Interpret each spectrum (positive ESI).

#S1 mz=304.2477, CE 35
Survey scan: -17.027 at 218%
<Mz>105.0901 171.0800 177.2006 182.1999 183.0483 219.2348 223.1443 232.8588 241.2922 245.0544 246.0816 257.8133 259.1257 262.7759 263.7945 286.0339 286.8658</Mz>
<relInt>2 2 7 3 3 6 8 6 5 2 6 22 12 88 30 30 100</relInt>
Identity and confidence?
Tentative composition C16H34NO4+. Another ion of the same compound would help confirm this. Much of the strong signal is not assigned to this ion. Retention time: 6.2 min.

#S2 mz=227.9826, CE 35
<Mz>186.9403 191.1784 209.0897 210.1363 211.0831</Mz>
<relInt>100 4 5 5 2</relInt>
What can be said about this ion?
Reads as inorganic or metal-containing ion. This scan alone may not settle the call. Retention time: 6.2 min.

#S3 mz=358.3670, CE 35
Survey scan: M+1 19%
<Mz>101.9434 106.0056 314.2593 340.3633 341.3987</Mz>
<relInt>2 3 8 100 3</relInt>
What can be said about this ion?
Tentative composition C22H48NO2+. This scan alone may not settle the call. Much of the strong signal is not assigned to this ion. Retention time: 6.5 min.

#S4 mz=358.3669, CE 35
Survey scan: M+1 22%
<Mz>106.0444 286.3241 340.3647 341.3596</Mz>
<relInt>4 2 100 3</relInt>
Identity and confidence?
Tentative composition C22H48NO2+. This scan alone may not settle the call. Much of the strong signal is not assigned to this ion. Retention time: 6.4 min.

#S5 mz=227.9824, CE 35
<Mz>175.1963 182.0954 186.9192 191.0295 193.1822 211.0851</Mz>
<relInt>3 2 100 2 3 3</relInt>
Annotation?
Reads as inorganic or metal-containing ion. This scan alone may not settle the call. Retention time: 6.6 min.

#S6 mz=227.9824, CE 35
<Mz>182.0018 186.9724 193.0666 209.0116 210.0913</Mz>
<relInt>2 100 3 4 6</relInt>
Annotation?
Reads as inorganic or metal-containing ion. This scan alone may not settle the call. Retention time: 6.1 min.

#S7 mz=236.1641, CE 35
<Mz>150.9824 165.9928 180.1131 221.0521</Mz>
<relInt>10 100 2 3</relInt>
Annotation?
Tentative composition C14H22NO2+. Much of the strong signal is not assigned to this ion. Retention time: 6.4 min.

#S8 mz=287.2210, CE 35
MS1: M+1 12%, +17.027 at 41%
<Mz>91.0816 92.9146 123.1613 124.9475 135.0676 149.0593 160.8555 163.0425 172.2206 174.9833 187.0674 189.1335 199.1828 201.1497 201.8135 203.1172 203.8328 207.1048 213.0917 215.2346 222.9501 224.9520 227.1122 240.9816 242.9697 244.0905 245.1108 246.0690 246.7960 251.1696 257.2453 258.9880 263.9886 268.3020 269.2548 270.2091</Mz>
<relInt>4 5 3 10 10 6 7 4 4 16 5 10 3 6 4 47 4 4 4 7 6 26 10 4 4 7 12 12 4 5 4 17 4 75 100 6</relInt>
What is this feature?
Tentative composition C16H31O4+. This scan alone may not settle the call. Much of the strong signal is not assigned to this ion. Retention time: 6.1 min.

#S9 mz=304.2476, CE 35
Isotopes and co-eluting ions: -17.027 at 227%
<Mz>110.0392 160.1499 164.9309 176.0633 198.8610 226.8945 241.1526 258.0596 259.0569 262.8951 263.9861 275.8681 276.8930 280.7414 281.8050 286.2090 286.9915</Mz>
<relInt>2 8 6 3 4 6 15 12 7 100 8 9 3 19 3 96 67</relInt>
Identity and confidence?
Tentative composition C16H34NO4+. Another ion of the same compound would help confirm this. Much of the strong signal is not assigned to this ion. Retention time: 6.2 min.

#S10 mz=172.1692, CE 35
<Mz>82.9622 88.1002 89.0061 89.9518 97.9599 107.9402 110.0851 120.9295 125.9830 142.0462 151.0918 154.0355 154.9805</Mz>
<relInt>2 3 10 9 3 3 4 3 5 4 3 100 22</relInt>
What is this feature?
Tentative composition C10H22NO+. Much of the strong signal is not assigned to this ion. Retention time: 6.5 min.

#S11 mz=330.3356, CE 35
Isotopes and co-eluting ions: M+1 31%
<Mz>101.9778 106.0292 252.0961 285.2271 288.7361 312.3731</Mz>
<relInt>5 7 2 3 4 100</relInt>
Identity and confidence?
Tentative composition C20H44NO2+. This scan alone may not settle the call. Much of the strong signal is not assigned to this ion. Retention time: 6.2 min.

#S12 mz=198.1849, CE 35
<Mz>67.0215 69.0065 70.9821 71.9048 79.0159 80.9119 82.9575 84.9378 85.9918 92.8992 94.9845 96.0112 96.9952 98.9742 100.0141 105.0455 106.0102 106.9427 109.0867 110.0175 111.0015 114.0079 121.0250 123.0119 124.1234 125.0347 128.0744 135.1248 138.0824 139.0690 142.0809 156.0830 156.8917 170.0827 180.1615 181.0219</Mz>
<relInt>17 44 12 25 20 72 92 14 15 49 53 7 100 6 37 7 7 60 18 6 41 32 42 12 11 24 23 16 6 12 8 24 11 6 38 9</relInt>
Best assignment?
Tentative composition C12H24NO+. Much of the strong signal is not assigned to this ion. The spectrum may be mixed. Retention time: 6.5 min.

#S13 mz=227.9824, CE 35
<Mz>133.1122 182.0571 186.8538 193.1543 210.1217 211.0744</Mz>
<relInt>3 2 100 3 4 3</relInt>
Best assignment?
Reads as inorganic or metal-containing ion. This scan alone may not settle the call. Retention time: 6.6 min.

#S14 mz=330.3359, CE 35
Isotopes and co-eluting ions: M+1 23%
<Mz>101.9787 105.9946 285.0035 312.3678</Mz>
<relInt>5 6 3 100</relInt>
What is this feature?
Tentative composition C20H44NO2+. This scan alone may not settle the call. Much of the strong signal is not assigned to this ion. Retention time: 6.7 min.

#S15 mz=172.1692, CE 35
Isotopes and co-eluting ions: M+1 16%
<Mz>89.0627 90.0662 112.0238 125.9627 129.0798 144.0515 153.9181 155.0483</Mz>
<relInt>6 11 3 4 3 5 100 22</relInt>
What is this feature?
Tentative composition C10H22NO+. Much of the strong signal is not assigned to this ion. Retention time: 6.4 min.

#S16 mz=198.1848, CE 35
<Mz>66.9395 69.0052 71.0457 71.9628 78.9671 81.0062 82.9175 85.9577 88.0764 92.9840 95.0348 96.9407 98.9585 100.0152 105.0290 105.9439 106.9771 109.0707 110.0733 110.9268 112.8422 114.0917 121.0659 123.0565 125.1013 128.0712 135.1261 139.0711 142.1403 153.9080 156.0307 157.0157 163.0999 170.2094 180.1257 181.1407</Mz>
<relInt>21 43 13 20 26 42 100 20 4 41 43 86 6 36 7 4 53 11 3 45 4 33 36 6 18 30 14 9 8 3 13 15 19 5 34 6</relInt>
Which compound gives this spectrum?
Tentative composition C12H24NO+. Much of the strong signal is not assigned to this ion. The spectrum may be mixed. Retention time: 6.2 min.

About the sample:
Listed for the study as a whole: Petroselinum crispum, blank sample
Acquired on: LTQ-FT (Thermo Fisher Scientific)
Sample: treatment: greenhouse grown, 15N labeled; tissue: shoot; organism: Petroselinum crispum; cultivar: Paramount
Study: LC-MS analysis of parsley
Accession: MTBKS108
